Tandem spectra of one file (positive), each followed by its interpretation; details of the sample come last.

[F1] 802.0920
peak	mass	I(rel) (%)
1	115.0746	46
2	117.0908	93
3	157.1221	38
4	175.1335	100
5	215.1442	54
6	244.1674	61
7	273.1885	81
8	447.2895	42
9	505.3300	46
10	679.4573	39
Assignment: Small ions: 157.1221 C9H17O2+, 117.0908 C6H13O2+. Formula: undetermined. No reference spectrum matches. Elutes at 527 s.

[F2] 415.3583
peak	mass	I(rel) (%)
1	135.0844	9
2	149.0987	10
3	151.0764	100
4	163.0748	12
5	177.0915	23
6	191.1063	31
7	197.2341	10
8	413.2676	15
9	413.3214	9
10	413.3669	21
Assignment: Tentative composition C28H47O2+. This scan alone may not settle the call. Elutes at 527 s.

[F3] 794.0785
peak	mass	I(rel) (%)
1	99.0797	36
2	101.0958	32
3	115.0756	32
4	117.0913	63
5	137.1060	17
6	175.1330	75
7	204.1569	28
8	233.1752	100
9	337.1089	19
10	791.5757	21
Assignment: Small ions: 117.0913 C6H13O2+, 115.0756 C6H11O2+, 101.0958 C6H13O+. Formula: undetermined. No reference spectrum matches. Elutes at 528 s.

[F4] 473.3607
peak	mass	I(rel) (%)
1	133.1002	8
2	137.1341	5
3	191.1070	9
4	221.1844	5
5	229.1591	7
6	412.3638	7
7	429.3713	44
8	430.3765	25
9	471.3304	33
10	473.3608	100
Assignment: Tentative composition C30H49O4+. This scan alone may not settle the call. Elutes at 528 s.

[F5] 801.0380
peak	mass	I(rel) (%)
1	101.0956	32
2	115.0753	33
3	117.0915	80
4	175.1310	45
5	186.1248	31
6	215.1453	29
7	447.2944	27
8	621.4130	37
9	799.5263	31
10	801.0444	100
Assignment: Small ions: 117.0915 C6H13O2+, 115.0753 C6H11O2+. Formula: undetermined. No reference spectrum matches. Elutes at 529 s.

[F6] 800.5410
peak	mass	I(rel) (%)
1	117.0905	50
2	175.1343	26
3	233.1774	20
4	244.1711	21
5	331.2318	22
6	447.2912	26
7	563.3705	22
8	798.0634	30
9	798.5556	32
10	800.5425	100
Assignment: Tentative composition C43H79NO10P+. This scan alone may not settle the call. Elutes at 530 s.

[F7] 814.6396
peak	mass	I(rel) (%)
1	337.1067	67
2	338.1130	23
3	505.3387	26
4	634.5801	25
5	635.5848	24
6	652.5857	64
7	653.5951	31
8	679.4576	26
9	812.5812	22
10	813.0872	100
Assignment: Tentative composition C46H88NO10+. Elutes at 530 s.

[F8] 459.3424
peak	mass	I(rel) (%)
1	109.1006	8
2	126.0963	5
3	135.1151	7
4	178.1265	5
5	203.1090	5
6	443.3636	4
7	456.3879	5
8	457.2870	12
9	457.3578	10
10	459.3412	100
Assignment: Small ions: 109.1006 C8H13+. Formula: undetermined. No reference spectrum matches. Elutes at 530 s.

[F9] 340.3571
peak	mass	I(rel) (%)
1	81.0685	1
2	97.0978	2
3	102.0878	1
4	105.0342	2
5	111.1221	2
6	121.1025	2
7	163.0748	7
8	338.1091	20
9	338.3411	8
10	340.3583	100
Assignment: Tentative composition C22H46NO+. The call may need more than this one scan. Elutes at 530 s.

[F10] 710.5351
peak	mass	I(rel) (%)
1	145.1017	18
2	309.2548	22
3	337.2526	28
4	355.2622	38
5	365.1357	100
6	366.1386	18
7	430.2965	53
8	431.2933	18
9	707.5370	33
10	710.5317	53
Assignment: Tentative composition C44H72NO6+. Elutes at 532 s.

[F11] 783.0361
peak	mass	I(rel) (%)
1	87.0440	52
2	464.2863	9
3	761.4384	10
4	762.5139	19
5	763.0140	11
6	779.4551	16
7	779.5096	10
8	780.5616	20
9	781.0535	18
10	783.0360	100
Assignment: Small ions: 87.0440 C4H7O2+. Formula: undetermined. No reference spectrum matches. Elutes at 532 s.

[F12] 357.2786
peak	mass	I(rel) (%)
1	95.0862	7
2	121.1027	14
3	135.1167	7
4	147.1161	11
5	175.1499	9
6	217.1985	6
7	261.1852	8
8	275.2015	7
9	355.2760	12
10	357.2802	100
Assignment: The ion is C24H37O2+. Possibly formed in the source. Elutes at 533 s.

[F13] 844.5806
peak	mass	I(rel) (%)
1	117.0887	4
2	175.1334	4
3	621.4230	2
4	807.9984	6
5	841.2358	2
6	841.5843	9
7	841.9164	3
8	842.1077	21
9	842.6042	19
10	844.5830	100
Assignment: Formula: undetermined. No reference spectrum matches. Elutes at 534 s.

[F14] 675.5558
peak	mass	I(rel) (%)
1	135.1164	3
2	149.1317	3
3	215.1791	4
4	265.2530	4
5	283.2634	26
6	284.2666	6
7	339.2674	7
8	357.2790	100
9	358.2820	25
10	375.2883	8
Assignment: Likely formula C42H74O6 ([M+H]+, ion C42H75O6+). Likely class: Steroids and steroid derivatives. Confidence 0.89. Elutes at 534 s.
Peak formulas, by exact mass: 265.2530 C18H33O+; 283.2634 C18H35O2+; 339.2674 C24H35O+; 357.2790 C24H37O2+; 375.2883 C24H39O3+
Structure candidates for C42H74O6 [M+H]+, most likely first: CCCCCCC(O)CCCCCCCCCCC(=O)OC1CCC2(C)C(CCC3C2CC(O)C2(C)C(C(C)CCC(=O)O)CCC32)C1 (in silico): 0.08; CCCCCCC(O)CCCCCCCCCCC(=O)OC1CCC2(C)C(C1)CC(O)C1C2CCC2(C)C(C(C)CCC(=O)O)CCC12 (in silico): 0.06; not listed: 0.86

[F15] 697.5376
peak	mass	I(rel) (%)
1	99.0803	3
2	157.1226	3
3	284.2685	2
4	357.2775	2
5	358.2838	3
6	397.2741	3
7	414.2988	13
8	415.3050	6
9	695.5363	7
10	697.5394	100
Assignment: Small ions: 157.1226 C9H17O2+, 99.0803 C6H11O+. Formula: undetermined. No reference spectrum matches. Elutes at 534 s.

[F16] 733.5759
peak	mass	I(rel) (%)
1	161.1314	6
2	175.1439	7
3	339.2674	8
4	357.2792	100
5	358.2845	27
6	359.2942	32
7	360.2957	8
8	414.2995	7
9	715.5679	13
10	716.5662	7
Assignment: Likely formula C48H76O5 ([M+H]+, ion C48H77O5+). Likely class: Steroids and steroid derivatives. This scan alone may not settle the call. Confidence 0.71. Elutes at 534 s.
Peak formulas, by exact mass: 161.1314 C12H17+; 339.2674 C24H35O+; 357.2792 C24H37O2+; 359.2942 C24H39O2+; 715.5679 C48H75O4+ loss of H2O
Structure candidates for C48H76O5 [M+H]+, most likely first: CCC=CCC=CCC=CCC=CCC=CCCCCCCCC(=O)OC1CCC2(C)C(CCC3C2CC(O)C2(C)C(C(C)CCC(=O)O)CCC32)C1: 0.11; not listed: 0.89

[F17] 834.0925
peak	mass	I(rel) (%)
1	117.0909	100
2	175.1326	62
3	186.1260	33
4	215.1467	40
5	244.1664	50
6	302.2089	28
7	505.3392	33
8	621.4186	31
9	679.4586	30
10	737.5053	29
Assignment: Small ions: 117.0909 C6H13O2+. Formula: undetermined. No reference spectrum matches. Elutes at 535 s.

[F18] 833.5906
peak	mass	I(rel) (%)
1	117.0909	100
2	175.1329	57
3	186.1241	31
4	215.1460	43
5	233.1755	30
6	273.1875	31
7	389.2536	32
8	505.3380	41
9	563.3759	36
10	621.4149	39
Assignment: Small ions: 117.0909 C6H13O2+. Formula: undetermined. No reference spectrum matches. Elutes at 537 s.

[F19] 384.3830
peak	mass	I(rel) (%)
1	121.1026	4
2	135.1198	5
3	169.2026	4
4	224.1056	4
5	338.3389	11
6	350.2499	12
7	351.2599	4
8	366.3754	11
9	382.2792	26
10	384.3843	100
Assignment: Tentative composition C24H50NO2+. Elutes at 537 s.

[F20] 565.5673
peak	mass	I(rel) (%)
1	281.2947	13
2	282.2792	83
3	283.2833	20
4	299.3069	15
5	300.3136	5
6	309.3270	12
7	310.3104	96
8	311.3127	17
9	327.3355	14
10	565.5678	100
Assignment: Likely N-[2-(hexadecanoylamino)ethyl]octadecanamide, CCCCCCCCCCCCCCCCCC(=O)NCCNC(=O)CCCCCCCCCCCCCCC or a close isomer (C36H72N2O2, [M+H]+). Confidence 0.72. Elutes at 538 s.
Peak formulas, by exact mass: 281.2947 C18H37N2+; 282.2792 C18H36NO+; 309.3270 C20H41N2+; 310.3104 C20H40NO+; 327.3355 C20H43N2O+; 565.5678 C36H73N2O2+ precursor
Structure candidates for C36H72N2O2 [M+H]+, most likely first: N-[2-(hexadecanoylamino)ethyl]octadecanamide, CCCCCCCCCCCCCCCCCC(=O)NCCNC(=O)CCCCCCCCCCCCCCC: 0.72; not listed: 0.28

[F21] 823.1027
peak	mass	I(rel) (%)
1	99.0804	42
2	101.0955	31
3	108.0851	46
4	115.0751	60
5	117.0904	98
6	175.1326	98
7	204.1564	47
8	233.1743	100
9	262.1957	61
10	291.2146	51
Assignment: Small ions: 115.0751 C6H11O2+, 99.0804 C6H11O+. Formula: undetermined. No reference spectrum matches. Elutes at 538 s.

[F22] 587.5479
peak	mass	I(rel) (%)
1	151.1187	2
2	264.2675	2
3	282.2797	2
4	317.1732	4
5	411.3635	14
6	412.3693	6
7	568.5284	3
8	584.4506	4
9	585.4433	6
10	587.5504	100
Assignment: Tentative composition C36H72N2NaO2+. This ion alone may not settle the call. Elutes at 539 s.

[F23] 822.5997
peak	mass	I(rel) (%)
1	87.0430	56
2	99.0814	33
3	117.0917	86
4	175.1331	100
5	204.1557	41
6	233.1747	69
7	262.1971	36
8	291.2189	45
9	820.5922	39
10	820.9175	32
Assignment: Formula: undetermined. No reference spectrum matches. Elutes at 539 s.

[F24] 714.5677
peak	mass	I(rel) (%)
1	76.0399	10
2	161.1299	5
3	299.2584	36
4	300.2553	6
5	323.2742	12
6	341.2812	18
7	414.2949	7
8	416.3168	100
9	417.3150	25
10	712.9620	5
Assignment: Tentative composition C44H76NO6+. Confidence 0.62. Elutes at 539 s.
Peak formulas, by exact mass: 299.2584 C18H35O3+; 323.2742 C24H35+; 416.3168 C26H42NO3+

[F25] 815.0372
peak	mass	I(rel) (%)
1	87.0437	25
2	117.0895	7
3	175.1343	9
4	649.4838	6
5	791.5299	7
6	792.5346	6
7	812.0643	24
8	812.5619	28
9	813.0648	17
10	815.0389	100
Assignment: Small ions: 87.0437 C4H7O2+. Formula: undetermined. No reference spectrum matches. Elutes at 540 s.

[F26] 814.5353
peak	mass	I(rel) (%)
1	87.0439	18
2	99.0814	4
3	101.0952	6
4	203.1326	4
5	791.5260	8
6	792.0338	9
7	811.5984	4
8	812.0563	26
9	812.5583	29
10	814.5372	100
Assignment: Small ions: 87.0439 C4H7O2+. Formula: undetermined. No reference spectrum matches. Elutes at 541 s.

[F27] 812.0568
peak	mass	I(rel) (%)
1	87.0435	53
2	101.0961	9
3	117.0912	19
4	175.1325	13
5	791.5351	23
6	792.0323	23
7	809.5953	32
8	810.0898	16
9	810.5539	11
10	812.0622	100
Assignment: Small ions: 117.0912 C6H13O2+, 101.0961 C6H13O+, 87.0435 C4H7O2+. Formula: undetermined. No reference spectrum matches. Elutes at 541 s.

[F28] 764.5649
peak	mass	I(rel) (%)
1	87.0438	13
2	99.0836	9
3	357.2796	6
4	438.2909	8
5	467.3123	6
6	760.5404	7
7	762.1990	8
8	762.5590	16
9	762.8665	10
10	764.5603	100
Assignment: The ion is C42H79NNaO9+. This ion alone may not settle the call. Elutes at 542 s.

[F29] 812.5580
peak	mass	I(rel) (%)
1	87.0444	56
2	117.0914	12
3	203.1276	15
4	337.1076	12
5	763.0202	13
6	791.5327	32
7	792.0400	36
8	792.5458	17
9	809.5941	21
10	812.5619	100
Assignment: Small ions: 117.0914 C6H13O2+, 87.0444 C4H7O2+. Formula: undetermined. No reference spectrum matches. Elutes at 543 s.

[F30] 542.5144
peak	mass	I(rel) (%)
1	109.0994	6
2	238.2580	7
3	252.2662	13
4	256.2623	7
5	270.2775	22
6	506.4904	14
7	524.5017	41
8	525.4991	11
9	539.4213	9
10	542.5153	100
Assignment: The ion is C33H68NO4+. This scan alone may not settle the call. Elutes at 546 s.

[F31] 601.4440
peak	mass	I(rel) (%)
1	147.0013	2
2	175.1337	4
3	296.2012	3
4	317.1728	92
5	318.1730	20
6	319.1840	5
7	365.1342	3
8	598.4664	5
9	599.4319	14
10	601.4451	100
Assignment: Tentative composition C37H61O6+. This scan alone may not settle the call. Elutes at 547 s.

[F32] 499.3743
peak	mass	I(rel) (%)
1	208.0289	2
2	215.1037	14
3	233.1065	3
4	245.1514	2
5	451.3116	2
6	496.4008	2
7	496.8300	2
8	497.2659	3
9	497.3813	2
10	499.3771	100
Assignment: Tentative composition C30H52NaO4+. This scan alone may not settle the call. Confidence 0.80. Elutes at 548 s.
Peak formulas, by exact mass: 215.1037 C12H16NaO2+; 245.1514 C14H22NaO2+; 499.3771 C30H52NaO4+ precursor

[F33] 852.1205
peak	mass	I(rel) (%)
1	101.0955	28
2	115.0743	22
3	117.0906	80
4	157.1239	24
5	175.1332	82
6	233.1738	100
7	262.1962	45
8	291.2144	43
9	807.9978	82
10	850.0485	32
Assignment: Small ions: 117.0906 C6H13O2+. Formula: undetermined. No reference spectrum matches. Elutes at 549 s.

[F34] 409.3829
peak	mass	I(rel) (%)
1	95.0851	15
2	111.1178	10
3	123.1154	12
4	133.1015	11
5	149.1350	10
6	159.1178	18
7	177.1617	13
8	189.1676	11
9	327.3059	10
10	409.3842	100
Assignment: Tentative composition C30H49+. Elutes at 549 s.

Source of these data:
Source: Homo sapiens
Mass spectrometer: maXis
Preparation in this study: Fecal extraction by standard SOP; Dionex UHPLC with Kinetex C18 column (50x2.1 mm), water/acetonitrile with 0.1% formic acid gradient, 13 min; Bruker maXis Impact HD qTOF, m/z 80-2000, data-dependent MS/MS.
Material: feces
Data set: Danone fermentation study
Tags: fecal, fermentation, fermented foods
